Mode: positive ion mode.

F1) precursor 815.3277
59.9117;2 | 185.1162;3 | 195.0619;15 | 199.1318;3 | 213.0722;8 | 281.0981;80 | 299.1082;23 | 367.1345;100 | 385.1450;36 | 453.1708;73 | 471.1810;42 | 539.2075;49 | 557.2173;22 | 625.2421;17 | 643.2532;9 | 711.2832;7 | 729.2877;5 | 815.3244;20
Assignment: Likely CC(O)CC(=O)OC(C)CC(=O)OC(C)CC(=O)OC(C)CC(=O)OC(C)CC(=O)OC(C)CC(=O)OC(C)CC(=O)OC(C)CC(=O)OC(C)CC(=O)O (C36H56O19, [M+Na]+). RT 8.6 min.
Annotated peaks: 195.0619: C8H12NaO4+ | 213.0722: C8H14NaO5+ | 281.0981: C12H18NaO6+ | 299.1082: C12H20NaO7+ | 367.1345: C16H24NaO8+ | 385.1450: C16H26NaO9+ | 453.1708: C20H30NaO10+ | 471.1810: C20H32NaO11+ | 539.2075: C24H36NaO12+ | 557.2173: C24H38NaO13+ | 625.2421: C28H42NaO14+ | 643.2532: C28H44NaO15+ | 815.3244: C36H56NaO19+ precursor
Ranked candidates for C36H56O19 [M+Na]+: 0.79 CC(O)CC(=O)OC(C)CC(=O)OC(C)CC(=O)OC(C)CC(=O)OC(C)CC(=O)OC(C)CC(=O)OC(C)CC(=O)OC(C)CC(=O)OC(C)CC(=O)O | 0.21 other

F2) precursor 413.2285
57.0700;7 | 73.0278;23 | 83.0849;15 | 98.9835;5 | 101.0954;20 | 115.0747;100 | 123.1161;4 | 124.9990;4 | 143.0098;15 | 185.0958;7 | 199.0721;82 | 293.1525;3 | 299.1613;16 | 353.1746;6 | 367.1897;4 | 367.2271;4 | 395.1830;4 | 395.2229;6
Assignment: Ion C18H38O8P+, likely [M+H]+ of C18H37O8P; structure open. Likely class: Organic phosphoric acids and derivatives. RT 8.6 min.
Annotated peaks: 57.0700: C4H9+ | 73.0278: C3H5O2+ | 83.0849: C6H11+ | 98.9835: H4O4P+ | 101.0954: C6H13O+ | 115.0747: C6H11O2+ | 143.0098: C2H8O5P+ | 185.0958: C13H13O+ | 199.0721: C6H16O5P+ | 299.1613: C12H28O6P+

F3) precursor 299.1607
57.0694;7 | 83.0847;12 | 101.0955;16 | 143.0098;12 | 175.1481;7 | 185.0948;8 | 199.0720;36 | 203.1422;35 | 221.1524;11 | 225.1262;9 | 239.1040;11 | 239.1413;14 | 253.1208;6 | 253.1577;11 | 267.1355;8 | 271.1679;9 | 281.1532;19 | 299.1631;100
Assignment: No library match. Formula: undetermined. By mass alone: 101.0955 C6H13O+, 83.0847 C6H11+, 57.0694 C4H9+. RT 8.6 min.

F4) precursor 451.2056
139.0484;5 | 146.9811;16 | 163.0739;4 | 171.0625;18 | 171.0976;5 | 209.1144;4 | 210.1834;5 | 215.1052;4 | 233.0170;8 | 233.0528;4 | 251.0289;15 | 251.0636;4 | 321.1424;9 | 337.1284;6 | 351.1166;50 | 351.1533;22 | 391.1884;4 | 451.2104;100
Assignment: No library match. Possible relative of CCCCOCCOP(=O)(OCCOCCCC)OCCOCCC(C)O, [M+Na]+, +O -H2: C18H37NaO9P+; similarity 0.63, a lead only. Formula: undetermined. RT 8.7 min.

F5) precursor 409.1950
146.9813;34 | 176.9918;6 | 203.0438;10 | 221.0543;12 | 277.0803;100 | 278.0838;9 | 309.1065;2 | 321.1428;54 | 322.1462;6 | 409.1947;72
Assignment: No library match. Candidate ion formulas, none certain: C16H35NaO8P+ 0.65. Top candidate: [M+Na]+ of C16H35O8P. Under C16H35NaO8P+: main product ions: 321.1428 C12H27NaO6P+, 277.0803 C9H19NaO6P+, 221.0543 C6H15NaO5P+, 203.0438 C6H13NaO4P+, 176.9918 C3H7NaO5P+, 146.9813 C2H5NaO4P+. RT 8.7 min.

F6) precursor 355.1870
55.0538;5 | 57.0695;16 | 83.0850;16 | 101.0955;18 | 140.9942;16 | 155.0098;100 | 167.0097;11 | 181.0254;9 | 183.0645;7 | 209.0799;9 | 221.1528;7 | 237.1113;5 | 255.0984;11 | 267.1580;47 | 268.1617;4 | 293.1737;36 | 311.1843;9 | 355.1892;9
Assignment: Best ion formula, uncertain: C20H28NaO4+. This ion alone may not settle the call. RT 8.7 min.
Annotated peaks: 55.0538: C4H7+ | 57.0695: C4H9+ | 83.0850: C6H11+ | 101.0955: C6H13O+ | 181.0254: C10H6NaO2+ | 183.0645: C9H11O4+ | 209.0799: C11H13O4+ | 221.1528: C14H21O2+ | 237.1113: C13H17O4+ | 255.0984: C14H16NaO3+ | 267.1580: C15H23O4+ (loss of C5H5Na) | 293.1737: C17H25O4+ (loss of C3H3Na) | 355.1892: C20H28NaO4+ precursor

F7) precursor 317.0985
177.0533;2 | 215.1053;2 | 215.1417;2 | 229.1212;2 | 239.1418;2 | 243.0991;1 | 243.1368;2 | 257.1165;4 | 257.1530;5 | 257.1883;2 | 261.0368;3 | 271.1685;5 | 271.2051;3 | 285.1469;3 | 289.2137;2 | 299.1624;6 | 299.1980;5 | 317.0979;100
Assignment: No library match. Formula: undetermined. Neutral losses: C4H8 to 261.0368. RT 8.7 min.

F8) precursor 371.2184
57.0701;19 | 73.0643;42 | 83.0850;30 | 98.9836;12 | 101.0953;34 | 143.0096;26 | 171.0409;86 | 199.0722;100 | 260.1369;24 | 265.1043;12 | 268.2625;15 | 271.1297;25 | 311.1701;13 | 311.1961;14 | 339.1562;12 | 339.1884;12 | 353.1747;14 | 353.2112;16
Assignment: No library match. Candidate ion formulas, none certain: C16H36O7P+ 0.72; C21H32NaO4+ 0.14. Top candidate: [M+H]+ of C16H35O7P. Under C16H36O7P+: main product ions: 311.1961 C14H32O5P+, 271.1297 C10H24O6P+, 199.0722 C6H16O5P+, 171.0409 C4H12O5P+, 143.0096 C2H8O5P+, 101.0953 C6H13O+, 98.9836 H4O4P+, 83.0850 C6H11+, 73.0643 C4H9O+, 57.0701 C4H9+. Neutral losses: C2H4O2 to 311.1961. RT 8.9 min.

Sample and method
Source given for the study: environmental samples
Mass spectrometer: Q Exactive
Run details: setting: GOSHIP cruise, Pacific, deep water (>500 m); material: deep seawater dissolved organic matter
Dataset: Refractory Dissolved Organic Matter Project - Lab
